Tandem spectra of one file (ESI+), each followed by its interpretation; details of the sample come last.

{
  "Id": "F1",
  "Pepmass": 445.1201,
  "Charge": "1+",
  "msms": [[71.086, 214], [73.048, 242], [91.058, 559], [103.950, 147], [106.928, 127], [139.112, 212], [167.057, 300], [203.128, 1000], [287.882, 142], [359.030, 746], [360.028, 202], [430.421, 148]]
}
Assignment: Likely magnesium adduct ion: MgC18H24NO9Na+. It comes off at 3302 s. Energy setting: 30.

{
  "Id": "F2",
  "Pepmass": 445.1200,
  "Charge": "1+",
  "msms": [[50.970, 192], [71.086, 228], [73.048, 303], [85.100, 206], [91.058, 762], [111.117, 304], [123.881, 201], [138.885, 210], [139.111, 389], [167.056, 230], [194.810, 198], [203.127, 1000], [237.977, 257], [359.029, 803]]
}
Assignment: Likely magnesium adduct ion: MgC18H24NO9Na+. It comes off at 3340 s. Energy setting: 30.

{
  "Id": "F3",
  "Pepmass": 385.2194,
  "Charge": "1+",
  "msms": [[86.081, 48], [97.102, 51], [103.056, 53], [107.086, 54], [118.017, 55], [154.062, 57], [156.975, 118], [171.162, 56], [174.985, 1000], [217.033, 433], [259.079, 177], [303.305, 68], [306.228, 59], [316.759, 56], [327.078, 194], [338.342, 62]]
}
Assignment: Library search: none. Tentative formulas, best first: C24H33O2S+ (42% of fragment height); C18H34NaO7+ (49% of fragment height). It comes off at 3357 s. Energy setting: 30.

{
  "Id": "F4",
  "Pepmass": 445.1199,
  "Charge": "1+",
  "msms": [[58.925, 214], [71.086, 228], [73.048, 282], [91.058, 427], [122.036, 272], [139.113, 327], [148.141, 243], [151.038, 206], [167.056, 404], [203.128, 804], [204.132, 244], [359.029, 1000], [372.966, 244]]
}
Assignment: Likely magnesium adduct ion: MgC18H24NO9Na+. It comes off at 3386 s. Energy setting: 30.

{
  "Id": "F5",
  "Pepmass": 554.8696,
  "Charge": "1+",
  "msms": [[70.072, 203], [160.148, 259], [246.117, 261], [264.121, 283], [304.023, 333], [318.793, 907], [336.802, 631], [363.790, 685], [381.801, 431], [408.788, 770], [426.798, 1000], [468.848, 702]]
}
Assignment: Reads as inorganic or metal-containing ion. It comes off at 3395 s. Energy setting: 30.

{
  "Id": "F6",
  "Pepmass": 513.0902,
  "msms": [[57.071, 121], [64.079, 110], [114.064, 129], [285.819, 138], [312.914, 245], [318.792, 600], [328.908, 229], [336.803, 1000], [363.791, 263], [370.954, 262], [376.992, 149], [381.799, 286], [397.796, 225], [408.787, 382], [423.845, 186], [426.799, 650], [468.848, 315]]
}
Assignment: Reads as inorganic or metal-containing ion. The spectrum may be mixed. It comes off at 3408 s. Energy setting: 30.

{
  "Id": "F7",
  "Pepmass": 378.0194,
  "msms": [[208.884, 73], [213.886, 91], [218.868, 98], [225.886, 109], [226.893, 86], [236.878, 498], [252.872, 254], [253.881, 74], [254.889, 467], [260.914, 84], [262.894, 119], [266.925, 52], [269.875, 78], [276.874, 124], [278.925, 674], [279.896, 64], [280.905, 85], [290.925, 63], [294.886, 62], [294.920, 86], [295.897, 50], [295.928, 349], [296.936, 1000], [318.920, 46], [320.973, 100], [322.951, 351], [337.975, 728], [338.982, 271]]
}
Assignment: Reads as inorganic or metal-containing ion. It comes off at 3412 s. Energy setting: 30.

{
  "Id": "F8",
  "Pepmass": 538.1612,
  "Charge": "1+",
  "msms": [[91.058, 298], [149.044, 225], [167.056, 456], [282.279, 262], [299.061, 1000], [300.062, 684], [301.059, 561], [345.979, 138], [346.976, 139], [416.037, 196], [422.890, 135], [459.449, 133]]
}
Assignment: Reads as siloxane background ion. The spectrum may be mixed. It comes off at 3430 s. Energy setting: 30.

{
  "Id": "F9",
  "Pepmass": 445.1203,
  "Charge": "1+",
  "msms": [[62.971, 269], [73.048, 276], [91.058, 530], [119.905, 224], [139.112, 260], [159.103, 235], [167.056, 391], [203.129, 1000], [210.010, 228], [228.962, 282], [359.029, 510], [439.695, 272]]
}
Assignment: Likely magnesium adduct ion: MgC18H24NO9Na+. It comes off at 3446 s. Energy setting: 30.

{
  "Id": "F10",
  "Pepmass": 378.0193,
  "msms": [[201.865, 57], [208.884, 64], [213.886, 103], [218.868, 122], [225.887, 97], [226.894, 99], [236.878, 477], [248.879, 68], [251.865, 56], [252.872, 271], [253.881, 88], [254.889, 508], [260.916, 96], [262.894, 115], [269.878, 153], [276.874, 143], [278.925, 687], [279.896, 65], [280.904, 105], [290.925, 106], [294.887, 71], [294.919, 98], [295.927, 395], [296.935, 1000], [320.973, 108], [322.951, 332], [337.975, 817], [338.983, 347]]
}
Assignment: Reads as inorganic or metal-containing ion. It comes off at 3466 s. Energy setting: 30.

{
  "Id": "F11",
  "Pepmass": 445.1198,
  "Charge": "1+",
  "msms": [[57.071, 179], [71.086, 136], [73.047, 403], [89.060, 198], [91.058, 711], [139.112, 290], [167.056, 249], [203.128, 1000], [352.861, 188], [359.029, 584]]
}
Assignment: Likely magnesium adduct ion: MgC18H24NO9Na+. It comes off at 3481 s. Energy setting: 30.

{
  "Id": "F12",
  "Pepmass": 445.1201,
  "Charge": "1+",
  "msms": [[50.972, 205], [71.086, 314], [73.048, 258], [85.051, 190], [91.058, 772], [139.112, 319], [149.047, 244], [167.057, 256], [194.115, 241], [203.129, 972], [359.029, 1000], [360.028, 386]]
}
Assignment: Likely magnesium adduct ion: MgC18H24NO9Na+. It comes off at 3531 s. Energy setting: 30.

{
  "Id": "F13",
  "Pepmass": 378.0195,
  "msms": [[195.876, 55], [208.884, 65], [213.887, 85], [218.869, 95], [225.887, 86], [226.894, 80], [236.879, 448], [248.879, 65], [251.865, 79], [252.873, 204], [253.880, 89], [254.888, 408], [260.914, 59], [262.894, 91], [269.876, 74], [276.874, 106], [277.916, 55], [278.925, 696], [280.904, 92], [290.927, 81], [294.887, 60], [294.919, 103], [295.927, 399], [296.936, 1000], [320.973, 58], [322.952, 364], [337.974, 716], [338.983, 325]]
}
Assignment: Reads as inorganic or metal-containing ion. It comes off at 3540 s. Energy setting: 30.

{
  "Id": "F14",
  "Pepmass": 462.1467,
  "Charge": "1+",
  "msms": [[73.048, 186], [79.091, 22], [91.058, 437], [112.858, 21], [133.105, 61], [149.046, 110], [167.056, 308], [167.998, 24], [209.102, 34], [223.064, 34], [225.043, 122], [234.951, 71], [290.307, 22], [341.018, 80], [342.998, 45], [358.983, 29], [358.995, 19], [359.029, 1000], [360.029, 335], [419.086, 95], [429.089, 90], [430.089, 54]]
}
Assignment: Reads as siloxane background ion. It comes off at 3556 s. Energy setting: 30.

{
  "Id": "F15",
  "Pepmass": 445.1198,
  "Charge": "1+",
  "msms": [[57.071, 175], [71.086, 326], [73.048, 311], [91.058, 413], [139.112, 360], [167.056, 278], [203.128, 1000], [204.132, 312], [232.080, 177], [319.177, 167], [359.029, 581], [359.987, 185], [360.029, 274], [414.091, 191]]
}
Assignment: Likely magnesium adduct ion: MgC18H24NO9Na+. It comes off at 3559 s. Energy setting: 30.

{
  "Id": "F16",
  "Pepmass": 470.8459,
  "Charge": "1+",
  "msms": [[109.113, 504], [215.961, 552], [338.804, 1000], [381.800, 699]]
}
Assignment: Reads as inorganic or metal-containing ion. It comes off at 3569 s. Energy setting: 30.

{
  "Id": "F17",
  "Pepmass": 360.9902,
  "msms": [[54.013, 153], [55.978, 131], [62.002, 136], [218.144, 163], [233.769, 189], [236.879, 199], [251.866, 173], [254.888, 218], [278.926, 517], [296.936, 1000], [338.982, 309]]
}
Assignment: Reads as inorganic or metal-containing ion. It comes off at 3571 s. Energy setting: 30.

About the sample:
Species named by the depositors: Reticulitermes speratus
Mass spectrometer: Q Exactive
Run details: tissue: Primary king midgut content; organism: Reticulitermes speratus; sex: male
Accession: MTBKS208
